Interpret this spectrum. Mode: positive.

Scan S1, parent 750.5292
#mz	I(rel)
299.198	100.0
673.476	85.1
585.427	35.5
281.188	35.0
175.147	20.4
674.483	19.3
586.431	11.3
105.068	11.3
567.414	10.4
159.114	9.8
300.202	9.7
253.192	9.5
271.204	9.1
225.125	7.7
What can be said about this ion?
No formula scored well. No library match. Retention time: 1135 s.

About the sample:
Sample origin: Euphorbia lathyris
Mass spectrometer: Maxis II q-TOF
Preparation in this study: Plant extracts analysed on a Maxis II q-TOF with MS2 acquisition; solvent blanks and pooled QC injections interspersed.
Project: Various plant parts
